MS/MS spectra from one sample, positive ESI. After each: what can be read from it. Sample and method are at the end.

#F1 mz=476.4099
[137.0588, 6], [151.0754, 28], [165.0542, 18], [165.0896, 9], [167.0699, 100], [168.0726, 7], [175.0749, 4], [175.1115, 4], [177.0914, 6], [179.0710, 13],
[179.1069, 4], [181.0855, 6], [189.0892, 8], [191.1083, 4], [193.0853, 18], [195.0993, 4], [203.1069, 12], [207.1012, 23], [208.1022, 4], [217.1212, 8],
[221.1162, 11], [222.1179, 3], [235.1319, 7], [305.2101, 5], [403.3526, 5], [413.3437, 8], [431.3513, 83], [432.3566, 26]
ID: Precursor loses C2H7N to 431.3513. Candidate ion formulas, none certain: C30H54NO3+, score 0.85. If right, neutral C30H53NO3, [M+H]+. Under C30H54NO3+: assigned ions: 431.3513 C28H47O3+, 207.1012 C12H15O3+, 203.1069 C13H15O2+, 193.0853 C11H13O3+, 181.0855 C10H13O3+, 179.1069 C11H15O2+, 179.0710 C10H11O3+, 177.0914 C11H13O2+, 167.0699 C9H11O3+, 165.0542 C9H9O3+, 151.0754 C9H11O2+. It comes off at 10.7 min.

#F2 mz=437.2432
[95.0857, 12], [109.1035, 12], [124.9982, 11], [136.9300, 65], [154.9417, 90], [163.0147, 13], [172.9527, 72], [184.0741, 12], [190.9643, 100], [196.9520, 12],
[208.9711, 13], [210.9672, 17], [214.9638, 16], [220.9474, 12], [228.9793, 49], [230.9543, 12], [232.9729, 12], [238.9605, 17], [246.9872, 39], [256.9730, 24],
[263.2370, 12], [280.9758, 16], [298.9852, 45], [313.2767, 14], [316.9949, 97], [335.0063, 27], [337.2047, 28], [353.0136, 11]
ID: Fragments with one fitting formula: 95.0857 C7H11+. It comes off at 13.2 min.

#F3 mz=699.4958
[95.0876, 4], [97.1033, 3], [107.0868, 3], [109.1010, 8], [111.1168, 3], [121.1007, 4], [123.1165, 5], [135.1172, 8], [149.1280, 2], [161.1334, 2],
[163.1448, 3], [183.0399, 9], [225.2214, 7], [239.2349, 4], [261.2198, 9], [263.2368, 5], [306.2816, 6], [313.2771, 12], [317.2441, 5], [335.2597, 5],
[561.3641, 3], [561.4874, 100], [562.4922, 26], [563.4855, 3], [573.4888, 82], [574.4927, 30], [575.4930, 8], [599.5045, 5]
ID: [M+H]+ of C39H71O8P; a weak lead is CCC=CCC=CCC=CCCCCCCCC(=O)OC(COC(=O)CCCCCCCCCCCCCCC)COP(=O)(O)OCC or something close to it. It comes off at 13.0 min.
Peak assignments: m/z 109.1010 C8H13+; m/z 123.1165 C9H15+; m/z 135.1172 C10H15+; m/z 225.2214 C15H29O+; m/z 263.2368 C18H31O+; m/z 335.2597 C21H35O3+; m/z 561.4874 C36H65O4+ loss of C3H7O4P; m/z 573.4888 C37H65O4+ loss of C2H7O4P; m/z 599.5045 C39H67O4+ loss of H5O4P
Possible structures for C39H71O8P [M+H]+ (probability): 0.51 CCC=CCC=CCC=CCCCCCCCC(=O)OC(COC(=O)CCCCCCCCCCCCCCC)COP(=O)(O)OCC; 0.49 other

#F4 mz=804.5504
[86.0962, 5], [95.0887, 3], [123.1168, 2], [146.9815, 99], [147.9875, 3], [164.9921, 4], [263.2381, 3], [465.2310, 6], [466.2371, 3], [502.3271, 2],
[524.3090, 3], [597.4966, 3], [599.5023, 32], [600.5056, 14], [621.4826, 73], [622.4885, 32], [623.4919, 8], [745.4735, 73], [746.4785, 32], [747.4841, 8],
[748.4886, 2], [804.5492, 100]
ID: Ion C44H80NNaO8P+, likely [M+Na]+ of C44H80NO8P; structure open. It comes off at 12.3 min.

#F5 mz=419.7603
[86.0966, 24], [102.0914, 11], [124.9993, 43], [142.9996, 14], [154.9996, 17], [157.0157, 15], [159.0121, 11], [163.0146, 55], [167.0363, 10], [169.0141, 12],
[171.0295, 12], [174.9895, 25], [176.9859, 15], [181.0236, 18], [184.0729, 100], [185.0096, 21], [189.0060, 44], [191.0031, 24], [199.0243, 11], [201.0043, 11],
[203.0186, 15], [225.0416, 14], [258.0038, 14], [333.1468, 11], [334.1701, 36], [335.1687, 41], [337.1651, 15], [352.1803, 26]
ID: Fragments with one fitting formula: 171.0295 C7H7O5+, 102.0914 C5H12NO+, 86.0966 C5H12N+. It comes off at 13.2 min.

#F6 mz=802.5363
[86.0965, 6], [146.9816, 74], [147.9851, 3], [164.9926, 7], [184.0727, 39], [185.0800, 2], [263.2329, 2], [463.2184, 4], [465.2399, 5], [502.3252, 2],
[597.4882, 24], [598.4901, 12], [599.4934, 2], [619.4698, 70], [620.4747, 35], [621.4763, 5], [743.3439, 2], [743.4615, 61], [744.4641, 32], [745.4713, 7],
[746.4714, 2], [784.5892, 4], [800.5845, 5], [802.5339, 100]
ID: Ion C44H78NNaO8P+, likely [M+Na]+ of C44H78NO8P; structure open. Likely class: Glycerophospholipids. It comes off at 10.3 min.
Peak assignments: m/z 86.0965 C5H12N+; m/z 146.9816 C2H5NaO4P+; m/z 164.9926 C2H7NaO5P+; m/z 743.4615 C41H69NaO8P+ loss of C3H9N; m/z 802.5339 precursor

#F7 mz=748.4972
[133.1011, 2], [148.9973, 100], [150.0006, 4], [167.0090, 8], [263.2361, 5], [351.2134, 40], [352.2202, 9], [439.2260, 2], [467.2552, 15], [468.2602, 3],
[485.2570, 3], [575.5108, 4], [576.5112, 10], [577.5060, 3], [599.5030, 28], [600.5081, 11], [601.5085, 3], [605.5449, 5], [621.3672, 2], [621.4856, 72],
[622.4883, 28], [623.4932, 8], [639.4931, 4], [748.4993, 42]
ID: [M+Na]+ of C41H73O8P; a weak lead is CCCCCC=CCC=CCCCCCCCC(=O)OCC(COP(=O)(O)OCC)OC(=O)CCCCCCCC=CCC=CCCCCC or something close to it. The selected precursor is its M+1 isotope peak. It comes off at 12.9 min.

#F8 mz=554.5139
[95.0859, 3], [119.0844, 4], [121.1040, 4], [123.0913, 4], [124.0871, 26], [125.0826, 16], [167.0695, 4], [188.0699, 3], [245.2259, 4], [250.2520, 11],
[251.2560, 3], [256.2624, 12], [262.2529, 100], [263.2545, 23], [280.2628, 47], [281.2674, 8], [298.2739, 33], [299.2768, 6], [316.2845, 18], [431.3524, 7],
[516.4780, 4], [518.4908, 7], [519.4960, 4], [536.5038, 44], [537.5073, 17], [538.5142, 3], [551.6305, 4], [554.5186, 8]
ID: A weak lead: Cer 34:1;O3, C34H67NO4, [M+H]+. It comes off at 10.7 min.
Peak assignments: m/z 167.0695 C9H11O3+; m/z 262.2529 C18H32N+; m/z 280.2628 C18H34NO+; m/z 298.2739 C18H36NO2+; m/z 316.2845 C18H38NO3+; m/z 536.5038 C34H66NO3+ loss of H2O; m/z 554.5186 precursor

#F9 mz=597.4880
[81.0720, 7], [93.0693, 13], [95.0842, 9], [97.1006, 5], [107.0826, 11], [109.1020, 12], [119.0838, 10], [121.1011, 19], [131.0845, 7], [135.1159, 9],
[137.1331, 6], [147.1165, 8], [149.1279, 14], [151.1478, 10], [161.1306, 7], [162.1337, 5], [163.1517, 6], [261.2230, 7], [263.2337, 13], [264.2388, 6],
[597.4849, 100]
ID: Ion formula probably C37H66NaO4+. Another ion of the same compound would help confirm this. It comes off at 10.2 min.
Peak assignments: m/z 93.0693 C7H9+; m/z 97.1006 C7H13+; m/z 109.1020 C8H13+; m/z 121.1011 C9H13+; m/z 137.1331 C10H17+; m/z 147.1165 C11H15+; m/z 151.1478 C11H19+; m/z 597.4849 precursor

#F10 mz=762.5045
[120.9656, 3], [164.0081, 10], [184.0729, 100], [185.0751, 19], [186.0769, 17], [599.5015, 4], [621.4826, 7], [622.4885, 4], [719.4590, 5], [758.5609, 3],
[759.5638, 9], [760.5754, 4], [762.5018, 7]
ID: Ion formula probably C41H74NNaO8P+. Likely class: Glycerophospholipids. It comes off at 11.9 min.
Peak assignments: m/z 164.0081 C2H8NNaO4P+; m/z 599.5015 C37H68NaO4+ loss of C4H6NO4P; m/z 762.5018 precursor

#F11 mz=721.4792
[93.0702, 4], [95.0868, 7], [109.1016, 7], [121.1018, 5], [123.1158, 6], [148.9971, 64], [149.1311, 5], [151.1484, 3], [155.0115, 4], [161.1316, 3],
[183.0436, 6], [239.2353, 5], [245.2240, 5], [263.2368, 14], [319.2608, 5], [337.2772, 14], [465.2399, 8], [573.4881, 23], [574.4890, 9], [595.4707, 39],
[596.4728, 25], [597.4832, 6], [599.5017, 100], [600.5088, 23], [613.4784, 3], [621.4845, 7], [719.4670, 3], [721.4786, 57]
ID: Ion C39H71NaO8P+, likely [M+Na]+ of C39H71O8P; structure open. Likely class: Glycerophospholipids. It comes off at 12.9 min.
Peak assignments: m/z 109.1016 C8H13+; m/z 121.1018 C9H13+; m/z 148.9971 C2H7NaO4P+; m/z 183.0436 C12H7O2+; m/z 263.2368 C18H31O+; m/z 319.2608 C19H36NaO2+; m/z 465.2399 C23H39NaO6P+; m/z 599.5017 C37H68NaO4+ loss of C2H3O4P; m/z 721.4786 precursor
Possible structures for C39H71O8P [M+Na]+ (probability): 0.30 CCC=CCC=CCC=CCCCCCCCC(=O)OC(COC(=O)CCCCCCCCCCCCCCC)COP(=O)(O)OCC; 0.05 CCCCCC=CCCCCCCCC(=O)OCC(COP(=O)(O)OCC)OC(=O)CCCCCCCC=CCC=CCCCCCC; 0.04 CCC=CCC=CCC=CCCCCCCCCCC(=O)OC(COC(=O)CCCCCCCCCCCCC)COP(=O)(O)OCC; 0.61 other

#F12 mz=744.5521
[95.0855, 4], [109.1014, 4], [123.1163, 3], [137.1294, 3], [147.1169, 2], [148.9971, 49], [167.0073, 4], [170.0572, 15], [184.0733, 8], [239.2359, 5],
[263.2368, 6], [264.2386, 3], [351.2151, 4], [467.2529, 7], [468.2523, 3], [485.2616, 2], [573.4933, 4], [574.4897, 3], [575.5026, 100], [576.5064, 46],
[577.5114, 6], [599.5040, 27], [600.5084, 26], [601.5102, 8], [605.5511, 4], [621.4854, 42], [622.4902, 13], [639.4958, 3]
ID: Ion C41H79NO8P+, likely [M+H]+ of C41H78NO8P; structure open. Likely class: Glycerophospholipids. It comes off at 13.0 min.
Peak assignments: m/z 170.0572 C4H13NO4P+; m/z 184.0733 C5H15NO4P+; m/z 263.2368 C18H31O+; m/z 575.5026 C37H67O4+ loss of C4H12NO4P; m/z 599.5040 C39H67O4+ loss of C2H12NO4P; m/z 621.4854 C34H70O7P+ loss of C7H9NO
Possible structures for C41H78NO8P [M+H]+ (probability): 0.26 CCCCCC=CCC=CCCCCCCCC(=O)OCC(COP(=O)(O)OCCN(C)C)OC(=O)CCCCCCCCCCCCCCC; 0.20 CCCCCC=CCC=CCCCCCCCC(=O)OC(COC(=O)CCCCCCCCCCCCCCC)COP(=O)(O)OCCN(C)C; 0.04 CCCCC=CCCCCCCCC(=O)OCC(COP(=O)(O)OCCN(C)C)OC(=O)CCCCCCCCCC=CCCCCCCCC; 0.50 other

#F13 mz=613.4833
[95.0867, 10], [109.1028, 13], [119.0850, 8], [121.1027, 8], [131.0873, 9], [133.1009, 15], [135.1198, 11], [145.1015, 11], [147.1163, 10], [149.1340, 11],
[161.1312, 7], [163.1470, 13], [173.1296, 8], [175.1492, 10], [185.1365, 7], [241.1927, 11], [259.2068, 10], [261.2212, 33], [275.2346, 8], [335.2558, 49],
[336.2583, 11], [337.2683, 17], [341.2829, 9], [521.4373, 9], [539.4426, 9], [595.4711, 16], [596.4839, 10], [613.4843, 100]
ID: Composition C39H65O5+; not identified further. A better scan would help confirm this. It comes off at 10.2 min.

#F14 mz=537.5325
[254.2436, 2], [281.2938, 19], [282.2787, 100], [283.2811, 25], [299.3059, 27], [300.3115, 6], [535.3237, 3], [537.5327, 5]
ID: [M+H]+ of C34H68N2O2; a weak lead is N-[2-(hexadecanoylamino)ethyl]hexadecanamide, CCCCCCCCCCCCCCCC(=O)NCCNC(=O)CCCCCCCCCCCCCCC or something close to it. Likely class: Fatty Acyls. It comes off at 12.0 min.
Peak assignments: m/z 282.2787 C18H36NO+; m/z 299.3059 C18H39N2O+; m/z 537.5327 precursor
Possible structures for C34H68N2O2 [M+H]+ (probability): 0.68 N-[2-(hexadecanoylamino)ethyl]hexadecanamide, CCCCCCCCCCCCCCCC(=O)NCCNC(=O)CCCCCCCCCCCCCCC; 0.32 other

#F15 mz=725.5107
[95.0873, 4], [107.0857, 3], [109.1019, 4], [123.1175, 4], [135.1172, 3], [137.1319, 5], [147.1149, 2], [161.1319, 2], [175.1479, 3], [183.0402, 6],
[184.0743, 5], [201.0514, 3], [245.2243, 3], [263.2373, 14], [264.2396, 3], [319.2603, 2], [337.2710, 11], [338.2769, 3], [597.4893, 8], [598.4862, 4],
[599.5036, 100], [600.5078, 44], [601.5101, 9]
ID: Ion C41H74O8P+, likely [M+H]+ of C41H73O8P; structure open. It comes off at 12.6 min.
Peak assignments: m/z 109.1019 C8H13+; m/z 123.1175 C9H15+; m/z 137.1319 C10H17+; m/z 263.2373 C18H31O+; m/z 597.4893 C39H65O4+ loss of C2H9O4P; m/z 599.5036 C39H67O4+ loss of C2H7O4P
Possible structures for C41H73O8P [M+H]+ (probability): 0.30 CCCCCC=CCC=CCCCCCCCC(=O)OCC(COP(=O)(O)OCC)OC(=O)CCCCCCCC=CCC=CCCCCC; 0.09 CCC=CCC=CCC=CCCCCCCCCCC(=O)OC(COC(=O)CCCCCCCC=CCCCCCC)COP(=O)(O)OCC; 0.61 other

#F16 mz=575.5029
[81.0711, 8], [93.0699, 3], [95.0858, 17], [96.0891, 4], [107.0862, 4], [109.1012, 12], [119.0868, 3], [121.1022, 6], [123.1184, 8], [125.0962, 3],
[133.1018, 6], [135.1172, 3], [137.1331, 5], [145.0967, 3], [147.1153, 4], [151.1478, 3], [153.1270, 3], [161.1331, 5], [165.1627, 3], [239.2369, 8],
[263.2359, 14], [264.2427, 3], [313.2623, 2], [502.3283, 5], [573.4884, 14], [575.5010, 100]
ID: Ion formula probably C37H67O4+. It comes off at 13.2 min.
Peak assignments: m/z 93.0699 C7H9+; m/z 95.0858 C7H11+; m/z 107.0862 C8H11+; m/z 109.1012 C8H13+; m/z 121.1022 C9H13+; m/z 125.0962 C8H13O+; m/z 133.1018 C10H13+; m/z 135.1172 C10H15+; m/z 137.1331 C10H17+; m/z 151.1478 C11H19+; m/z 153.1270 C10H17O+; m/z 161.1331 C12H17+; m/z 239.2369 C16H31O+; m/z 575.5010 precursor

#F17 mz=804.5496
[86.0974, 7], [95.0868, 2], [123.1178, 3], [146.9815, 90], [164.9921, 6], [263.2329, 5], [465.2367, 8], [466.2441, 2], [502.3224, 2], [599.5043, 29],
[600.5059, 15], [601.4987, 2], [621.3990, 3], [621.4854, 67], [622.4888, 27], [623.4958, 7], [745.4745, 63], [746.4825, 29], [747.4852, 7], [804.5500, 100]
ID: Ion C44H80NNaO8P+, likely [M+Na]+ of C44H80NO8P; structure open. Likely class: Glycerophospholipids. It comes off at 11.7 min.
Peak assignments: m/z 86.0974 C5H12N+; m/z 146.9815 C2H5NaO4P+; m/z 164.9921 C2H7NaO5P+; m/z 465.2367 C23H39NaO6P+; m/z 599.5043 C39H67O4+; m/z 804.5500 precursor

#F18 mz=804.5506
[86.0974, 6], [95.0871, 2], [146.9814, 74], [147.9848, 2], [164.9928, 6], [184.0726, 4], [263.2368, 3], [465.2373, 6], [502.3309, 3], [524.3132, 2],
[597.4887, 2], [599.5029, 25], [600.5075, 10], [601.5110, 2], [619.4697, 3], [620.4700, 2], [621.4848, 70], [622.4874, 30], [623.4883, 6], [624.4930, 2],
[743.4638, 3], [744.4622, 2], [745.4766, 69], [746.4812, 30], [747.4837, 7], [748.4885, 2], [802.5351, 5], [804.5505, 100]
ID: Ion C44H80NNaO8P+, likely [M+Na]+ of C44H80NO8P; structure open. Likely class: Glycerophospholipids. It comes off at 13.2 min.
Peak assignments: m/z 86.0974 C5H12N+; m/z 146.9814 C2H5NaO4P+; m/z 164.9928 C2H7NaO5P+; m/z 465.2373 C23H39NaO6P+; m/z 745.4766 C41H71NaO8P+ loss of C3H9N; m/z 804.5505 precursor

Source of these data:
Source given for the study: food metagenome
Acquired on: maXis
This injection: food type: Lima_beans_dry_cooked_NS_as_to_fat_added_in_cooking; setting: food; extract: ethanol; method: C18 RP-UHPLC, positive mode, Bruker maXis Impact; material: baby lima beans
Dataset: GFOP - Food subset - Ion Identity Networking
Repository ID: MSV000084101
